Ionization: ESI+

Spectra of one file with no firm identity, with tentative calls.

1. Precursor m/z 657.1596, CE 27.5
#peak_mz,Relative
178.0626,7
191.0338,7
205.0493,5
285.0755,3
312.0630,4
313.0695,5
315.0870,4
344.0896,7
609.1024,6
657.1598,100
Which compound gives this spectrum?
Ranked ion formulas (unconfirmed): C27H33N2O15S+ (score 0.38, explains 100%).

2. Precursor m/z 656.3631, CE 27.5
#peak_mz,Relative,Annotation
55.0550,25,C4H7+
67.0549,25,C5H7+
79.0548,23,C6H7+
91.0546,28,C7H7+
97.1016,25,C7H13+
117.0700,32,C9H9+
131.0854,25,C10H11+
215.1428,31,C15H19O+
441.2628,49,
459.2736,100,C27H39O6+
Which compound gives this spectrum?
Ion C33H54NO12+, likely [M+NH4]+ of C33H50O12; structure open.

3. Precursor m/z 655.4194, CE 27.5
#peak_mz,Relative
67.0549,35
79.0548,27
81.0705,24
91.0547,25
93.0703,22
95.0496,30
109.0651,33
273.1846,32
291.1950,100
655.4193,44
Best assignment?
Low-mass fragments fit 109.0651 C7H9O+, 95.0496 C6H7O+, 93.0703 C7H9+, 91.0547 C7H7+. Possible markers: 91.0547 (benzyl or tropylium).

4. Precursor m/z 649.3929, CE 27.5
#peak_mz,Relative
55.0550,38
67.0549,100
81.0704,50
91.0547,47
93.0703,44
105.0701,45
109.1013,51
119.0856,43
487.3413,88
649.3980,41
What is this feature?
Losses from the precursor: C6H10O5 to 487.3413. Low-mass fragments fit 119.0856 C9H11+, 109.1013 C8H13+, 105.0701 C8H9+, 93.0703 C7H9+, 91.0547 C7H7+, 81.0704 C6H9+. Possible markers: 91.0547 (benzyl or tropylium).

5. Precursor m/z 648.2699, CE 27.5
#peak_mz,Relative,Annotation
90.0554,41,C3H8NO2+
109.0286,29,C6H5O2+
116.0345,26,C4H6NO3+
124.0759,24,C7H10NO+
184.0967,39,C9H14NO3+
202.1072,100,C9H16NO4+
220.1178,23,C9H18NO5+
328.1387,91,C15H22NO7+
346.1494,24,C15H24NO8+
364.1598,90,C15H26NO9+
Best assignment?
Tentative composition C25H46NO18+.

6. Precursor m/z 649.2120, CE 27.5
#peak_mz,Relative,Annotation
69.0342,41,C4H5O+
85.0289,19,C4H5O2+
137.0596,71,C8H9O2+
201.0544,42,C12H9O3+
277.0856,20,C18H13O3+
290.0572,19,C18H10O4+•
305.0805,36,C19H13O4+
307.0957,23,C19H15O4+
325.1066,100,C19H17O5+
337.1065,90,C20H17O5+
What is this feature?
Tentative composition C31H37O15+.

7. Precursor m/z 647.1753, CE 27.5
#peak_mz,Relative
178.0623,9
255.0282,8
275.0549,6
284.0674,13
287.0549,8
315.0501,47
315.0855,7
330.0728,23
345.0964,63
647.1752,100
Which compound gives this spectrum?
Ranked ion formulas (unconfirmed): C34H31O13+ (score 0.82, explains 97%). If right, neutral C34H30O13, [M+H]+. Under C34H31O13+: fragment formulas: 345.0964 C18H17O7+, 315.0855 C17H15O6+, 315.0501 C16H11O7+, 287.0549 C15H11O6+, 275.0549 C14H11O6+.

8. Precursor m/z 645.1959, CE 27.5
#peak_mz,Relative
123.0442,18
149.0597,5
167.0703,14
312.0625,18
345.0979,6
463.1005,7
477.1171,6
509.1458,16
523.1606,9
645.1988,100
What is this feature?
Ranked ion formulas (unconfirmed): C35H33O12+ (score 0.84, explains 89%). If right, neutral C35H32O12, [M+H]+. Under C35H33O12+: main product ions: 523.1606 C28H27O10+, 509.1458 C27H25O10+, 477.1171 C26H21O9+, 463.1005 C25H19O9+, 345.0979 C18H17O7+, 167.0703 C9H11O3+, 149.0597 C9H9O2+, 123.0442 C7H7O2+.

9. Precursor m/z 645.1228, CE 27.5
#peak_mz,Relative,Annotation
178.0621,6,
255.0283,8,
273.0390,21,C14H9O6+
284.0675,9,
287.0547,7,C15H11O6+
303.0494,15,C15H11O7+
315.0499,40,C16H11O7+
330.0728,21,C17H14O7+•
345.0962,100,C18H17O7+
645.1224,25,C33H25O14+ precursor
Annotation?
Tentative composition C33H25O14+.

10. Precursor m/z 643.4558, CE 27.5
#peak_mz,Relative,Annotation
67.0550,64,C5H7+
79.0548,40,C6H7+
81.0704,46,C6H9+
93.0703,39,C7H9+
95.0496,48,C6H7O+
109.0650,60,C7H9O+
135.0803,47,C9H11O+
273.1845,37,C18H25O2+
291.1950,100,C18H27O3+
335.2575,88,C21H35O3+
What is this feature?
Tentative composition C39H63O7+.

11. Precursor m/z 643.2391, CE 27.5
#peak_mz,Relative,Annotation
439.1357,16,C22H21N3O7+•
441.1923,38,C26H25N4O3+
453.1523,18,C23H23N3O7+•
467.1706,25,
468.1783,16,
481.1471,15,C24H23N3O8+•
555.2235,35,C31H31N4O6+
583.2183,100,C32H31N4O7+
615.2444,14,C33H35N4O8+
643.2384,64,C34H35N4O9+ precursor
Annotation?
Tentative composition C34H35N4O9+.

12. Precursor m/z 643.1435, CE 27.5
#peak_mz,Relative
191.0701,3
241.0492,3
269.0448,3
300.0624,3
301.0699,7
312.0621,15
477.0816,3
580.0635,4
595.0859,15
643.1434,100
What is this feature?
Ranked ion formulas (unconfirmed): C34H27O13+ (score 0.90, explains 93%). If right, neutral C34H26O13, [M+H]+. Under C34H27O13+: assigned ions: 595.0859 C32H19O12+, 477.0816 C25H17O10+, 301.0699 C16H13O6+, 269.0448 C15H9O5+, 241.0492 C14H9O4+, 191.0701 C11H11O3+.

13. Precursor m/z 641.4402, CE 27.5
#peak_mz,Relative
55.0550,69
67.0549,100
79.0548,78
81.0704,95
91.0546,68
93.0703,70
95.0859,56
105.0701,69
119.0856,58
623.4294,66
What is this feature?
Losses from the precursor: H2O to 623.4294. Low-mass fragments fit 119.0856 C9H11+, 105.0701 C8H9+, 95.0859 C7H11+, 93.0703 C7H9+, 91.0546 C7H7+, 81.0704 C6H9+, 79.0548 C6H7+. Possible markers: 91.0546 (benzyl or tropylium).

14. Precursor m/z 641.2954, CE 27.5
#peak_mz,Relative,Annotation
67.0549,7,C5H7+
79.0548,6,C6H7+
81.0705,7,C6H9+
91.0548,5,C7H7+
105.0703,5,C8H9+
275.2006,7,C18H27O2+
461.1947,10,C28H29O6+
563.2656,6,C34H35N4O4+
581.2762,11,C34H37N4O5+
641.2958,100,C36H41N4O7+ precursor
What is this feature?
Ion C36H41N4O7+, likely [M+H]+ of C36H40N4O7; structure open.
Possible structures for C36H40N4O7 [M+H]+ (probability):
  CC(=O)OC(C)C1=C(C)c2cc3[nH]c(cc4[nH]c(cc5nc(cc1n2)C(C)=C5CCC(=O)O)c(CCC(=O)O)c4C)c(C)c3C(C)O (0.09)
  CCC1c2cc3[nH]c4c(c3C)C(=O)C(O)(C(=O)OC)c4c3nc(cc4[nH]c(cc(n2)C1C)c(C(C)=O)c4C)C(C)C3CCC(=O)OC (0.05)
  CC(=O)OC(C)c1c(C)c2cc3nc(cc4nc(cc5[nH]c(cc1[nH]2)c(C)c5C(C)O)C(C)=C4CCC(=O)O)C(CCC(=O)O)=C3C (in silico) (0.05)
  CC(O)=C1C2=NC(=Cc3[nH]c(c(CCC(=O)O)c3C)C=C3N=C(C=C4N=C1C(C(C)O)=C4C)C(C)=C3CCC(=O)O)C(C(C)O)=C2C (0.04)
  not listed (0.77)

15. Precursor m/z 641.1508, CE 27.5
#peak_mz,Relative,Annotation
117.0337,16,C8H5O+
145.0283,41,C9H5O2+
177.0545,64,C10H9O3+
229.0495,6,C13H9O4+
303.0496,100,C15H11O7+
315.0494,6,C16H11O7+
317.0553,7,
345.0964,14,C18H17O7+
346.1000,14,C25H14O2+•
347.1024,18,
Identity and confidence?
Tentatively Quercetin-3-O-(6"-feruloyl)-.beta.-galactopyranoside, COc1cc(C=CC(=O)OCC2OC(Oc3c(-c4ccc(O)c(O)c4)oc4cc(O)cc(O)c4c3=O)C(O)C(O)C2O)ccc1O or a related isomer (C31H28O15, [M+H]+). Class: Flavonoids.
Possible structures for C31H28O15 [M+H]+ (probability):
  Quercetin-3-O-(6"-feruloyl)-.beta.-galactopyranoside, COc1cc(C=CC(=O)OCC2OC(Oc3c(-c4ccc(O)c(O)c4)oc4cc(O)cc(O)c4c3=O)C(O)C(O)C2O)ccc1O (0.15)
  not listed (0.85)
